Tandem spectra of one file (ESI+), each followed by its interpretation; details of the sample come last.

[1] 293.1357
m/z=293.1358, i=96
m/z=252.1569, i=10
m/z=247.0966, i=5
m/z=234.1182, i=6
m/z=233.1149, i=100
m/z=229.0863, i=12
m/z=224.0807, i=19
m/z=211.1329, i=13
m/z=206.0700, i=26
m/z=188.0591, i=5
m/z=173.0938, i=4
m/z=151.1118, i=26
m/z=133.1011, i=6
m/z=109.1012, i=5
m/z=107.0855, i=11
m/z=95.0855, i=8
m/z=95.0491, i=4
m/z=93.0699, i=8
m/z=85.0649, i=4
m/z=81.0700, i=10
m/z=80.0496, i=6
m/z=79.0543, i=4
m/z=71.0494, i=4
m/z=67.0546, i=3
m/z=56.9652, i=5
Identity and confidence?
Best ion formula, uncertain: C14H22NaO5+. RT 4.4 min.
Fragment ions: 79.0543: C6H7+; 81.0700: C6H9+; 85.0649: C5H9O+; 93.0699: C7H9+; 95.0491: C6H7O+; 95.0855: C7H11+; 107.0855: C8H11+; 109.1012: C8H13+; 151.1118: C10H15O+; 173.0938: C10H14NaO+; 211.1329: C12H19O3+; 233.1149: C12H18NaO3+; 293.1358: C14H22NaO5+ precursor

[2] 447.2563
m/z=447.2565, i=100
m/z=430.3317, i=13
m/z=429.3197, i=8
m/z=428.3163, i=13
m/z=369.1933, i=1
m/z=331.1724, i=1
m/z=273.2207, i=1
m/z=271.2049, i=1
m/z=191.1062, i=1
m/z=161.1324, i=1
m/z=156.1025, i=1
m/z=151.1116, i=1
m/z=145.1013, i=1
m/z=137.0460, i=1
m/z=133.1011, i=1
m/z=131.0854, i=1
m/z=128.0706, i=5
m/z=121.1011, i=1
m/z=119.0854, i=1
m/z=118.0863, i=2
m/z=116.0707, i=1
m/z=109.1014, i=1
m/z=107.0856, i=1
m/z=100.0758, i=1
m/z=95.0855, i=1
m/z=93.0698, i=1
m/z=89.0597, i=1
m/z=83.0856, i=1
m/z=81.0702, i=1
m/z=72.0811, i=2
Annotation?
Ion formula C20H40NaO9+; adduct and structure open. This ion alone may not settle the call. RT 4.4 min.

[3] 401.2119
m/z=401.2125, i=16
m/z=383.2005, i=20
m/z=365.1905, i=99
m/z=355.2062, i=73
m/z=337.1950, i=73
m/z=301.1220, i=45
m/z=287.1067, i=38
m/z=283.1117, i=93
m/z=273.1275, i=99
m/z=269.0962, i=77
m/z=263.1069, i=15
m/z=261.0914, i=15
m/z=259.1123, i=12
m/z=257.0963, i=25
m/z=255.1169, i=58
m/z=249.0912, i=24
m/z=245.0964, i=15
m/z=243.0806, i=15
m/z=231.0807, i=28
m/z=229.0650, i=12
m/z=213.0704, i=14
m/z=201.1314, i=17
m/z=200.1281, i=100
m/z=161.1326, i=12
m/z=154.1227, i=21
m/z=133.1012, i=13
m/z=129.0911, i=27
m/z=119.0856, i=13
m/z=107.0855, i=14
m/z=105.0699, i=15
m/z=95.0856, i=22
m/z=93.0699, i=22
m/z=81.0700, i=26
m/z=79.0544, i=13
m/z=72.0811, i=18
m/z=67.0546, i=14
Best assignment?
Precursor loses H2O to 383.2005, 2 H2O to 365.1905, CH2O2 to 355.2062, CH2O2 + H2O to 337.1950. Low-mass fragments fit 161.1326 C12H17+, 154.1227 C9H16NO+, 129.0911 C7H13O2+, 119.0856 C9H11+, 107.0855 C8H11+, 105.0699 C8H9+, 95.0856 C7H11+, 93.0699 C7H9+, 81.0700 C6H9+, 79.0544 C6H7+, 72.0811 C4H10N+, 67.0546 C5H7+. Ranked ion formulas (unconfirmed): C19H33N2O5S+, score 0.16. RT 4.4 min.

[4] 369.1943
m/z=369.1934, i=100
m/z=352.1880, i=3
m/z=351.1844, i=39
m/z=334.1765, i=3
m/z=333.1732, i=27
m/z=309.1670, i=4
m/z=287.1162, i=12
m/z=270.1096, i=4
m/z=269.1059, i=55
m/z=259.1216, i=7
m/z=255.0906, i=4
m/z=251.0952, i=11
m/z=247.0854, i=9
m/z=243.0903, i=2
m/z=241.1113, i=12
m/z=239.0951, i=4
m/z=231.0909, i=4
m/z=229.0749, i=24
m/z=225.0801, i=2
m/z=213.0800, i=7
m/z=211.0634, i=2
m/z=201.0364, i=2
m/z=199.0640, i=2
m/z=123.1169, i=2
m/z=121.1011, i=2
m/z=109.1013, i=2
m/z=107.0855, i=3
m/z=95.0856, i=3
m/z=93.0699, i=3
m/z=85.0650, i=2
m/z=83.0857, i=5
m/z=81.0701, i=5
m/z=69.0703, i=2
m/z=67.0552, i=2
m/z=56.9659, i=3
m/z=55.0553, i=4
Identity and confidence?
Precursor loses H2O to 351.1844, 2 H2O to 333.1732. Low-mass fragments fit 95.0856 C7H11+, 83.0857 C6H11+, 81.0701 C6H9+. Ranked ion formulas (unconfirmed): C16H35O5P2+, score 0.19; C17H29N4O3S+, score 0.16. RT 4.4 min.

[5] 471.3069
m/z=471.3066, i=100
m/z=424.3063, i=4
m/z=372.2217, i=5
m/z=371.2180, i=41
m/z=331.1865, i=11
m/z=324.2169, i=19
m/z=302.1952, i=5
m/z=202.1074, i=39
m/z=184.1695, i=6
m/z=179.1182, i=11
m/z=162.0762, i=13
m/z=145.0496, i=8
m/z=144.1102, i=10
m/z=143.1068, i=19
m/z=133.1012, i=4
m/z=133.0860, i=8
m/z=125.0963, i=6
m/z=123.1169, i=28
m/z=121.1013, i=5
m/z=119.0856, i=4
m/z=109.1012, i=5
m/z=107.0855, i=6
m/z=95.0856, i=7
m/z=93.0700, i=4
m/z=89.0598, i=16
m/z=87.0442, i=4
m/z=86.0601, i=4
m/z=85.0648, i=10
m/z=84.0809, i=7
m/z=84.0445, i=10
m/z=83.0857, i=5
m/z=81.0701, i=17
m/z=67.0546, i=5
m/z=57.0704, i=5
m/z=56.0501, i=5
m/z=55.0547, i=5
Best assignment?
Low-mass fragments fit 143.1068 C8H15O2+, 125.0963 C8H13O+, 123.1169 C9H15+, 121.1013 C9H13+, 119.0856 C9H11+, 109.1012 C8H13+, 107.0855 C8H11+, 95.0856 C7H11+, 93.0700 C7H9+, 89.0598 C4H9O2+, 87.0442 C4H7O2+, 86.0601 C4H8NO+, 85.0648 C5H9O+, 84.0809 C5H10N+, 84.0445 C4H6NO+, 83.0857 C6H11+, 81.0701 C6H9+, 67.0546 C5H7+, 57.0704 C4H9+, 56.0501 C3H6N+, 55.0547 C4H7+. Commonly read as 89.0598 (polyethylene glycol unit), 84.0809 (lysine or pipecolate immonium), 84.0445 (glutamate or glutamine fragment), though other structures fit. Ranked ion formulas (unconfirmed): C24H43N2O7+, score 0.15. RT 4.5 min.

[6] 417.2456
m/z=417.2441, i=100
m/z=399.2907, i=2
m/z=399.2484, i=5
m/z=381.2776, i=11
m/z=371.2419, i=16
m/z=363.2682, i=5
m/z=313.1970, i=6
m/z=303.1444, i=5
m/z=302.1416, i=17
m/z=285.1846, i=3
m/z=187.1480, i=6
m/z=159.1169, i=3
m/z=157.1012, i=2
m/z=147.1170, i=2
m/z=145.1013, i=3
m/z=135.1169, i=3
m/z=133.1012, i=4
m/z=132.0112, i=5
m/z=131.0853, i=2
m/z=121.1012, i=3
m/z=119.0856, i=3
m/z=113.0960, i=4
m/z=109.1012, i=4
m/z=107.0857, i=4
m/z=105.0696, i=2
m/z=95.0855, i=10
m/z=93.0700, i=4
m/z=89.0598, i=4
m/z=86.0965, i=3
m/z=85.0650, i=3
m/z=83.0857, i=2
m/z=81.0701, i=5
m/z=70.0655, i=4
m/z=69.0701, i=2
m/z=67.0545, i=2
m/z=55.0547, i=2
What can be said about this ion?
Precursor loses CH2O2 to 371.2419. Low-mass fragments fit 159.1169 C12H15+, 157.1012 C12H13+, 147.1170 C11H15+, 145.1013 C11H13+, 135.1169 C10H15+, 131.0853 C10H11+, 121.1012 C9H13+, 119.0856 C9H11+, 113.0960 C7H13O+, 109.1012 C8H13+, 107.0857 C8H11+, 105.0696 C8H9+, 95.0855 C7H11+, 93.0700 C7H9+, 89.0598 C4H9O2+, 86.0965 C5H12N+, 85.0650 C5H9O+, 83.0857 C6H11+, 81.0701 C6H9+, 70.0655 C4H8N+, 69.0701 C5H9+, 67.0545 C5H7+, 55.0547 C4H7+. Commonly read as 89.0598 (polyethylene glycol unit), 86.0965 (leucine or isoleucine immonium), 70.0655 (proline immonium), though other structures fit. RT 4.5 min.

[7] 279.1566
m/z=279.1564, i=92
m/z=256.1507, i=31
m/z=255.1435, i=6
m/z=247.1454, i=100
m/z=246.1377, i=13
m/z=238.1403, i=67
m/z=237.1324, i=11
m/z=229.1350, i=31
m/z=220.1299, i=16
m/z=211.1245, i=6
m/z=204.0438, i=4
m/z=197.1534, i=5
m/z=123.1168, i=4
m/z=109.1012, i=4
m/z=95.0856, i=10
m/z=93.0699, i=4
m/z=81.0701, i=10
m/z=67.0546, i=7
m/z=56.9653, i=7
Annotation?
Best ion formula, uncertain: C14H24NaO4+. This ion alone may not settle the call. Some main peaks are unassigned, so the spectrum may be mixed. RT 4.5 min.

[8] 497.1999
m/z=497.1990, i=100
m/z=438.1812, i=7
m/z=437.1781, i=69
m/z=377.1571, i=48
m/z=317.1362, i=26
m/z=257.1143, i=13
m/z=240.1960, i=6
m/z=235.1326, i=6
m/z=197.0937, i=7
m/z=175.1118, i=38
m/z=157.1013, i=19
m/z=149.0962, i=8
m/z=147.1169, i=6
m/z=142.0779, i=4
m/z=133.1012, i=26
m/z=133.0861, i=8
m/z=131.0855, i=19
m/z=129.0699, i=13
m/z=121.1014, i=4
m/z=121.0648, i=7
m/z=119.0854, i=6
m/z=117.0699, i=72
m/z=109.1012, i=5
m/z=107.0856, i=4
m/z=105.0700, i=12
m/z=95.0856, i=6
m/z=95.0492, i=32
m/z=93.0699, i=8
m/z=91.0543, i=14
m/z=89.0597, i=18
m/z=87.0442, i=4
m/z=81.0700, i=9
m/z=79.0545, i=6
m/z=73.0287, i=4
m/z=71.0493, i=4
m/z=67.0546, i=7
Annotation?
C22H34NaO11+; most likely C22H34O11 as [M+Na]+. No structure assigned. RT 4.5 min.
Fragment ions: 67.0546: C5H7+; 71.0493: C4H7O+; 73.0287: C3H5O2+; 79.0545: C6H7+; 81.0700: C6H9+; 87.0442: C4H7O2+; 89.0597: C4H9O2+; 91.0543: C7H7+; 93.0699: C7H9+; 95.0492: C6H7O+; 95.0856: C7H11+; 105.0700: C8H9+; 107.0856: C8H11+; 109.1012: C8H13+; 117.0699: C9H9+; 119.0854: C9H11+; 121.0648: C8H9O+; 121.1014: C9H13+; 129.0699: C10H9+; 131.0855: C10H11+; 147.1169: C11H15+; 149.0962: C10H13O+; 157.1013: C12H13+; 175.1118: C12H15O+; 197.0937: C12H14NaO+; 235.1326: C14H19O3+; 257.1143: C14H18NaO3+; 317.1362: C16H22NaO5+; 377.1571: C18H26NaO7+; 437.1781: C20H30NaO9+; 497.1990: C22H34NaO11+ precursor

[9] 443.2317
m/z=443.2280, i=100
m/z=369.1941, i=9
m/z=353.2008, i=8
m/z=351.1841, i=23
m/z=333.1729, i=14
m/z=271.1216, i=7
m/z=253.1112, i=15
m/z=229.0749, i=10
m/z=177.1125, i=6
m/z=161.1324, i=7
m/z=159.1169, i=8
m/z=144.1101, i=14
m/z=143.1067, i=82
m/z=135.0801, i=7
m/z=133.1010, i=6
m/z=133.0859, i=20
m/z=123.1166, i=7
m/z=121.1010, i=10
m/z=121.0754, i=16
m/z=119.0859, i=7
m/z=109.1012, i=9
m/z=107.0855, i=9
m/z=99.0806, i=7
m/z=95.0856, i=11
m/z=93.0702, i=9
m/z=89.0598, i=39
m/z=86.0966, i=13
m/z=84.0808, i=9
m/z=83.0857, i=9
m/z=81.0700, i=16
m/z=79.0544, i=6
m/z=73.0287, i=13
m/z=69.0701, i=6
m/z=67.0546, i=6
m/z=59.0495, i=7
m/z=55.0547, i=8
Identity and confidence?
Low-mass fragments fit 161.1324 C12H17+, 159.1169 C12H15+, 143.1067 C8H15O2+, 123.1166 C9H15+, 121.1010 C9H13+, 121.0754 C7H9N2+, 119.0859 C9H11+, 109.1012 C8H13+, 107.0855 C8H11+, 99.0806 C6H11O+, 95.0856 C7H11+, 93.0702 C7H9+, 89.0598 C4H9O2+, 86.0966 C5H12N+, 84.0808 C5H10N+, 83.0857 C6H11+, 81.0700 C6H9+, 79.0544 C6H7+, 73.0287 C3H5O2+, 69.0701 C5H9+, 67.0546 C5H7+, 59.0495 C3H7O+, 55.0547 C4H7+. Commonly read as 89.0598 (polyethylene glycol unit), 86.0966 (leucine or isoleucine immonium), though other structures fit. Ranked ion formulas (unconfirmed): C20H35N4O5S+, score 0.17. RT 4.4 min.

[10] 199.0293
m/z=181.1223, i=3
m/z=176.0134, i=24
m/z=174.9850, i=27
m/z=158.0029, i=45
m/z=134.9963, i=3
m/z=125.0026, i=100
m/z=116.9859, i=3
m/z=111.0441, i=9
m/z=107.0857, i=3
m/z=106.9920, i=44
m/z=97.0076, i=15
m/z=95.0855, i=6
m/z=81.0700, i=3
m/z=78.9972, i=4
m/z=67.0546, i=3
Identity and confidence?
Unassigned. RT 4.5 min.

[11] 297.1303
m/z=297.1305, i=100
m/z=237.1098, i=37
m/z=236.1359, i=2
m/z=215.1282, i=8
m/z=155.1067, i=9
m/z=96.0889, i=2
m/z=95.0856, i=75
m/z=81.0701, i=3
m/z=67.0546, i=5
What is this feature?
C13H22NaO6+; most likely C13H22O6 as [M+Na]+. No structure assigned. RT 4.5 min.
Fragment ions: 67.0546: C5H7+; 81.0701: C6H9+; 95.0856: C7H11+; 155.1067: C9H15O2+; 215.1282: C11H19O4+; 237.1098: C11H18NaO4+; 297.1305: C13H22NaO6+ precursor
Ranked candidates for C13H22O6 [M+Na]+: (3,5-diacetyloxy-2,4-dimethylpentyl) acetate, CC(=O)OCC(C)C(OC(C)=O)C(C)COC(C)=O, p=5%; 2,2-bis(acetyloxymethyl)pentyl acetate, CCCC(COC(C)=O)(COC(C)=O)COC(C)=O, p=5%; 4,7-diacetyloxyheptyl acetate, CC(=O)OCCCC(CCCOC(C)=O)OC(C)=O, p=4%; not listed, p=86%

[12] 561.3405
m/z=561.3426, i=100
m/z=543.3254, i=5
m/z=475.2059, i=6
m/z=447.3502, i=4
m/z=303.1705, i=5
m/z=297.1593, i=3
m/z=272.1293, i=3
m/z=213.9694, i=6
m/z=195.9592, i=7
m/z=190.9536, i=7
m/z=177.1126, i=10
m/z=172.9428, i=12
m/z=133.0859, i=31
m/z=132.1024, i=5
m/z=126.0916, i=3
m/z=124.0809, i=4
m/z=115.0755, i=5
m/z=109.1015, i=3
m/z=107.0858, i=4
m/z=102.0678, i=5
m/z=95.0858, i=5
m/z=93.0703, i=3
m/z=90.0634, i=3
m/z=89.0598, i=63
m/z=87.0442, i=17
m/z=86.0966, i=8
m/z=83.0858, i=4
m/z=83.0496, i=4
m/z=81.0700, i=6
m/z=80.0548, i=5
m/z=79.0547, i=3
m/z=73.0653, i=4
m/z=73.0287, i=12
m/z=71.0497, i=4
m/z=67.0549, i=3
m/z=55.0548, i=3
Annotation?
Low-mass fragments fit 132.1024 C6H14NO2+, 126.0916 C7H12NO+, 115.0755 C6H11O2+, 109.1015 C8H13+, 107.0858 C8H11+, 95.0858 C7H11+, 93.0703 C7H9+, 89.0598 C4H9O2+, 87.0442 C4H7O2+, 86.0966 C5H12N+, 83.0858 C6H11+, 83.0496 C5H7O+, 81.0700 C6H9+, 79.0547 C6H7+, 73.0653 C4H9O+, 73.0287 C3H5O2+, 71.0497 C4H7O+, 67.0549 C5H7+, 55.0548 C4H7+. Commonly read as 89.0598 (polyethylene glycol unit), though other structures fit. RT 4.4 min.

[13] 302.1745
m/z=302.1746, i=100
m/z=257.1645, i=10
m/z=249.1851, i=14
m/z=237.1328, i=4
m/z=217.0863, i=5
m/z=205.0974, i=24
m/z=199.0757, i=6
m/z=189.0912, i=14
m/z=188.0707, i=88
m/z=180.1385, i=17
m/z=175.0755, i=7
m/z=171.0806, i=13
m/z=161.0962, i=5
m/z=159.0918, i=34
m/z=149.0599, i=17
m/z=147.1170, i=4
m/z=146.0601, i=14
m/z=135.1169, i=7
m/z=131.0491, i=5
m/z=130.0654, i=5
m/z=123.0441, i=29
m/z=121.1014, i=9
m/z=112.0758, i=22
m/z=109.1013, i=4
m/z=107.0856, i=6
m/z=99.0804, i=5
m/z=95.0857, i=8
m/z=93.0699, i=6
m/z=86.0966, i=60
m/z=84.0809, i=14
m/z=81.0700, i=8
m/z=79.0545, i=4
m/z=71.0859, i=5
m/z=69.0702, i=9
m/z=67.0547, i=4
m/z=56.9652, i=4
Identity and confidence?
C18H24NO3+; most likely C18H23NO3 as [M+H]+. No structure assigned. RT 4.5 min.
Fragment ions: 67.0547: C5H7+; 69.0702: C5H9+; 71.0859: C5H11+; 79.0545: C6H7+; 81.0700: C6H9+; 84.0809: C5H10N+; 86.0966: C5H12N+; 93.0699: C7H9+; 95.0857: C7H11+; 99.0804: C6H11O+; 107.0856: C8H11+; 109.1013: C8H13+; 112.0758: C6H10NO+; 121.1014: C9H13+; 123.0441: C7H7O2+; 130.0654: C9H8N+; 131.0491: C9H7O+; 135.1169: C10H15+; 146.0601: C9H8NO+; 147.1170: C11H15+; 149.0599: C9H9O2+; 171.0806: C12H11O+; 175.0755: C11H11O2+; 180.1385: C11H18NO+; 188.0707: C11H10NO2+; 189.0912: C12H13O2+; 199.0757: C13H11O2+; 217.0863: C13H13O3+; 302.1746: C18H24NO3+ precursor
Ranked candidates for C18H23NO3 [M+H]+: O=C(C=CC=CCCc1ccc(O)c(O)c1)N1CCCCC1 (in silico), p=20%; not listed, p=80%

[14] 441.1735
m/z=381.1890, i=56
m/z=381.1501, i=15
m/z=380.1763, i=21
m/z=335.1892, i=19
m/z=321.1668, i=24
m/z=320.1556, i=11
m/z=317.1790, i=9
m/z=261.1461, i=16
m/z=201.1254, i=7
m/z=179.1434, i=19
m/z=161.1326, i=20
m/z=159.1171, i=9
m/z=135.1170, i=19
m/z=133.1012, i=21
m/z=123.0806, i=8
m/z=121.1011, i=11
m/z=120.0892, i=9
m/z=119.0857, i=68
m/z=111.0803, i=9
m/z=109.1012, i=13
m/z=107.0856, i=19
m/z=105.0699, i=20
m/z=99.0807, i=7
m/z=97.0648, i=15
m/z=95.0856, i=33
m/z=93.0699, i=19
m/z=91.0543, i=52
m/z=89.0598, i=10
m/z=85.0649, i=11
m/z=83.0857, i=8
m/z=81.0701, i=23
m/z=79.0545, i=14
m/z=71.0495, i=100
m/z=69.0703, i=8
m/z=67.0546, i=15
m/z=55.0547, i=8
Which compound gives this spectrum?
Low-mass fragments fit 161.1326 C12H17+, 159.1171 C12H15+, 135.1170 C10H15+, 123.0806 C8H11O+, 121.1011 C9H13+, 119.0857 C9H11+, 111.0803 C7H11O+, 109.1012 C8H13+, 107.0856 C8H11+, 105.0699 C8H9+, 99.0807 C6H11O+, 97.0648 C6H9O+, 95.0856 C7H11+, 93.0699 C7H9+, 91.0543 C7H7+, 89.0598 C4H9O2+, 85.0649 C5H9O+, 83.0857 C6H11+, 81.0701 C6H9+, 79.0545 C6H7+, 71.0495 C4H7O+, 69.0703 C5H9+, 67.0546 C5H7+, 55.0547 C4H7+. Commonly read as 91.0543 (benzyl or tropylium), though other structures fit. Ranked ion formulas (unconfirmed): C19H30NaO10+, score 0.11. RT 4.5 min.

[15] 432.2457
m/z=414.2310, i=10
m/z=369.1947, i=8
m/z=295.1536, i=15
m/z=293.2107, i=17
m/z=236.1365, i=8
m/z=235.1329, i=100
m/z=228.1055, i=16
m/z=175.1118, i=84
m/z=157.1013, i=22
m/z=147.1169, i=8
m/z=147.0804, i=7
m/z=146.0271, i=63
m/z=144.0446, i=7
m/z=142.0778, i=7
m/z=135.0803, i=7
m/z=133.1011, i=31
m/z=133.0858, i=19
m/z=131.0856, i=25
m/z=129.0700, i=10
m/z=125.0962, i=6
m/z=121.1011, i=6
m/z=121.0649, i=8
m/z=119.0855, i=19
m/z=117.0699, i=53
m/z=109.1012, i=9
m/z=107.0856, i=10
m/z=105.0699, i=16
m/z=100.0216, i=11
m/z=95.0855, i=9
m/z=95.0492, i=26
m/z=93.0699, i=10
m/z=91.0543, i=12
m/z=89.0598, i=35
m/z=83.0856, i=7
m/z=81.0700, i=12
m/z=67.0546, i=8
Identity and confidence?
Low-mass fragments fit 157.1013 C12H13+, 147.1169 C11H15+, 135.0803 C9H11O+, 131.0856 C10H11+, 129.0700 C10H9+, 125.0962 C8H13O+, 121.1011 C9H13+, 121.0649 C8H9O+, 119.0855 C9H11+, 117.0699 C9H9+, 109.1012 C8H13+, 107.0856 C8H11+, 105.0699 C8H9+, 95.0855 C7H11+, 95.0492 C6H7O+, 93.0699 C7H9+, 91.0543 C7H7+, 89.0598 C4H9O2+, 83.0856 C6H11+, 81.0700 C6H9+, 67.0546 C5H7+. Commonly read as 89.0598 (polyethylene glycol unit), though other structures fit. RT 4.4 min.

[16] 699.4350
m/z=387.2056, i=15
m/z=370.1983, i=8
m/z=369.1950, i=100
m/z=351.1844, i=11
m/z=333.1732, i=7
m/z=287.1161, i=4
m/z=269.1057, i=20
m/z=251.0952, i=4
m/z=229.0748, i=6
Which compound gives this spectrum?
Ranked ion formulas (unconfirmed): C34H69O10P2+, score 0.19. RT 4.4 min.

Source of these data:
Organism or sample type: Homo sapiens
Instrument: Q Exactive
Study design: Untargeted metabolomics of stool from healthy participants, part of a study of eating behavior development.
Material: stool
Extract: ethanol-water (9:1)
Clinical group: healthy
Method: C18 RP-UHPLC, Q Exactive, positive mode
Project: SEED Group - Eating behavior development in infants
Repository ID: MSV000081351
